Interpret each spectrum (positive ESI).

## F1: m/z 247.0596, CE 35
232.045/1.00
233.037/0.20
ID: Ion formula C13H11O5+; adduct and structure open. A better scan would help confirm this. Much of the strong signal is not assigned to this ion. Eluted at 4272 s.

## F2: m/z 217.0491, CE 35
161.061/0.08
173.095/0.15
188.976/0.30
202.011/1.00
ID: Ion formula C12H9O4+; adduct and structure open. A better scan would help confirm this. Much of the strong signal is not assigned to this ion. Eluted at 4273 s.

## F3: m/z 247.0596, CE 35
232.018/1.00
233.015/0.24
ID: Ion formula C13H11O5+; adduct and structure open. A better scan would help confirm this. Much of the strong signal is not assigned to this ion. Eluted at 4274 s.

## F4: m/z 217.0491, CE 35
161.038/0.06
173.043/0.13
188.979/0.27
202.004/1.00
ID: Ion formula C12H9O4+; adduct and structure open. A better scan would help confirm this. Much of the strong signal is not assigned to this ion. Eluted at 4275 s.

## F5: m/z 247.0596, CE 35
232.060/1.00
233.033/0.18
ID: Ion formula C13H11O5+; adduct and structure open. A better scan would help confirm this. Much of the strong signal is not assigned to this ion. Eluted at 4275 s.

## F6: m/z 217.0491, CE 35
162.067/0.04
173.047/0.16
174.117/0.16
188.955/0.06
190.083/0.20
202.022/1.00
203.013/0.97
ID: Ion formula C12H9O4+; adduct and structure open. A better scan would help confirm this. Much of the strong signal is not assigned to this ion. Eluted at 4276 s.

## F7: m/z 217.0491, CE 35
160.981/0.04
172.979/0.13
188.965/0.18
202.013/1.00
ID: Ion formula C12H9O4+; adduct and structure open. A better scan would help confirm this. Much of the strong signal is not assigned to this ion. Eluted at 4276 s.

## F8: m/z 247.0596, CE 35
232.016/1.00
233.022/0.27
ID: Ion formula C13H11O5+; adduct and structure open. A better scan would help confirm this. Much of the strong signal is not assigned to this ion. Eluted at 4277 s.

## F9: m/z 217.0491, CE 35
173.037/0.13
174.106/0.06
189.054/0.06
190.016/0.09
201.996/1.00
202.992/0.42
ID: Ion formula C12H9O4+; adduct and structure open. A better scan would help confirm this. Much of the strong signal is not assigned to this ion. Eluted at 4277 s.

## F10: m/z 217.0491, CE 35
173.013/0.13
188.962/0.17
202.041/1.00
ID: Ion formula C12H9O4+; adduct and structure open. A better scan would help confirm this. Much of the strong signal is not assigned to this ion. Eluted at 4278 s.

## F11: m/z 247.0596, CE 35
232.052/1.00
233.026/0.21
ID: Ion formula C13H11O5+; adduct and structure open. A better scan would help confirm this. Much of the strong signal is not assigned to this ion. Eluted at 4278 s.

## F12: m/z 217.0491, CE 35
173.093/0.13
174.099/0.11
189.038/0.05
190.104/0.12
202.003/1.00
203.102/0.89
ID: Ion formula C12H9O4+; adduct and structure open. A better scan would help confirm this. Much of the strong signal is not assigned to this ion. Eluted at 4278 s.

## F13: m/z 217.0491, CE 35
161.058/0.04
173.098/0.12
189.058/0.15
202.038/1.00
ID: Ion formula C12H9O4+; adduct and structure open. A better scan would help confirm this. Much of the strong signal is not assigned to this ion. Eluted at 4279 s.

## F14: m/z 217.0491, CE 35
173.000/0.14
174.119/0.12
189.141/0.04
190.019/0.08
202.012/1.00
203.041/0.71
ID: Ion formula C12H9O4+; adduct and structure open. A better scan would help confirm this. Much of the strong signal is not assigned to this ion. Eluted at 4280 s.

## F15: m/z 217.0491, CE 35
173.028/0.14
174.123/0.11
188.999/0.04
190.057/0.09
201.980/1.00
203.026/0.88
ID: Ion formula C12H9O4+; adduct and structure open. A better scan would help confirm this. Much of the strong signal is not assigned to this ion. Eluted at 4281 s.

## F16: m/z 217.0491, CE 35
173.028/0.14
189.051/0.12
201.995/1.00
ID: Ion formula C12H9O4+; adduct and structure open. A better scan would help confirm this. Much of the strong signal is not assigned to this ion. Eluted at 4282 s.

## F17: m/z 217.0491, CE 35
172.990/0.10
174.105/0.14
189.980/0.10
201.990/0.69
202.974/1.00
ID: Ion formula C12H9O4+; adduct and structure open. A better scan would help confirm this. Much of the strong signal is not assigned to this ion. Eluted at 4282 s.

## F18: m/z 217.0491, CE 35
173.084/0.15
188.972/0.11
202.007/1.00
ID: Ion formula C12H9O4+; adduct and structure open. A better scan would help confirm this. Much of the strong signal is not assigned to this ion. Eluted at 4283 s.

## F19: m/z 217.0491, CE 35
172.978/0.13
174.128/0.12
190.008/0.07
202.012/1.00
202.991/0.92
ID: Ion formula C12H9O4+; adduct and structure open. A better scan would help confirm this. Much of the strong signal is not assigned to this ion. Eluted at 4284 s.

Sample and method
Listed for the study as a whole: Petroselinum crispum, blank sample
Instrument: LTQ-FT (Thermo Fisher Scientific)
Run details: cultivar: Paramount; treatment: cultivation shelf grown, 15N labeled; organism: Petroselinum crispum; tissue: shoot
Dataset: LC-MS analysis of parsley
